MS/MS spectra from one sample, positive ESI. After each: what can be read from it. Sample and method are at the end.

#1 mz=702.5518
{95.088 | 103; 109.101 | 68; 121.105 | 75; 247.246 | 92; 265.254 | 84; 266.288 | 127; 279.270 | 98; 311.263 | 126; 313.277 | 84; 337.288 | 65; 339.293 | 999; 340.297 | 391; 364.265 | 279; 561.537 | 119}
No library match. No formula scored well. Low-mass fragments fit 109.101 C8H13+. tR 777 s.

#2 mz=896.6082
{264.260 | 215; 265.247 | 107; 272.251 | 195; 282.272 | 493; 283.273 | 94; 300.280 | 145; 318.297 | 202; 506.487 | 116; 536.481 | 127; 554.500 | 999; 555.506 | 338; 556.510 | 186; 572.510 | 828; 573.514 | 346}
C49H86NO13+; most likely C49H85NO13 as [M+H]+. No structure assigned. (p = 0.74). tR 591 s.
Fragment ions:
  318.297: C18H40NO3+
  536.481: C37H62NO+
  556.510: C37H66NO2+

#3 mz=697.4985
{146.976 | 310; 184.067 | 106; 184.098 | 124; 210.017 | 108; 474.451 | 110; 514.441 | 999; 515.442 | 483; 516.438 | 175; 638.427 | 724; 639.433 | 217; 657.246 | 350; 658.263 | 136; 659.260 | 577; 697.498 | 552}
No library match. No formula scored well. Neutral losses: C3H9N to 638.427. tR 587 s.

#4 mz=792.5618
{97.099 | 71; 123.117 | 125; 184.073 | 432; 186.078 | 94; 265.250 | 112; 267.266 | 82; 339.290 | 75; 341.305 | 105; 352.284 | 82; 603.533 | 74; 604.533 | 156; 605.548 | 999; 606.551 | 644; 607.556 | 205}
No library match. No formula scored well. Low-mass fragments fit 123.117 C9H15+. tR 661 s.

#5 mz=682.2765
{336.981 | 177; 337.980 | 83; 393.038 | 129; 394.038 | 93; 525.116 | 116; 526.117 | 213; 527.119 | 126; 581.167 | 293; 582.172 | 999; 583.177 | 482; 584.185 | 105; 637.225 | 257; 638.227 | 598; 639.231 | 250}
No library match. Formula candidates: C33H43F3N3O7S+ (score 0.17, explains 100%). tR 578 s.

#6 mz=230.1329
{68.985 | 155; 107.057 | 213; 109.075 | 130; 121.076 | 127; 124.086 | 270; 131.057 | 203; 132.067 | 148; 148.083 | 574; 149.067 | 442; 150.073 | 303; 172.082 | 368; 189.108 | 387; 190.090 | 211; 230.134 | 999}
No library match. No formula scored well. Low-mass fragments fit 109.075 C6H9N2+. tR 978 s.

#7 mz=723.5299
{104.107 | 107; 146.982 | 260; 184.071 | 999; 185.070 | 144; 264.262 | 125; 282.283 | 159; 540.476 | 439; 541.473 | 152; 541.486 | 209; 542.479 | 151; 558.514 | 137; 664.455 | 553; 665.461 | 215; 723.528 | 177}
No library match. No formula scored well. Neutral losses: C3H9N to 664.455. Low-mass fragments fit 104.107 C5H14NO+. tR 602 s.

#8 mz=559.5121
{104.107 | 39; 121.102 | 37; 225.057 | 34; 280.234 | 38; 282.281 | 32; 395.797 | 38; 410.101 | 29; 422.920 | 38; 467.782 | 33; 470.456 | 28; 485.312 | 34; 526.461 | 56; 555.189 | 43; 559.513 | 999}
Tentative composition C34H68N2NaO2+. This ion alone may not settle the call. tR 788 s.

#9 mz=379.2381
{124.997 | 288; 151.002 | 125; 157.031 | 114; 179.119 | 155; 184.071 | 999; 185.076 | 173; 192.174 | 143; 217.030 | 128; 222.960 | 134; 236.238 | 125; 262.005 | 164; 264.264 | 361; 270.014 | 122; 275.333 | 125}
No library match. No formula scored well. tR 602 s.

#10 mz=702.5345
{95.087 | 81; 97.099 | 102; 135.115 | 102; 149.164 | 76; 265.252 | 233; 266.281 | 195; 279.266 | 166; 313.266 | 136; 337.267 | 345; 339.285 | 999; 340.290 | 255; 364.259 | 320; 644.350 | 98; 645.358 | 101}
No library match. No formula scored well. tR 774 s.

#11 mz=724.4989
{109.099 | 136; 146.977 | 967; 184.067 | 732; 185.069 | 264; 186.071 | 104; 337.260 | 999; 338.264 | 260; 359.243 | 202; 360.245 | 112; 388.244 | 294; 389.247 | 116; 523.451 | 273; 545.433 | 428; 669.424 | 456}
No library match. No formula scored well. tR 710 s.

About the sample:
Organism: Homo sapiens
Instrument: maXis
Preparation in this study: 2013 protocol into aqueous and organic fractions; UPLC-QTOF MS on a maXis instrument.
Method: organic extract, maXis
Material: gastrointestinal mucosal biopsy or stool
Data set: Human dataset
Accession: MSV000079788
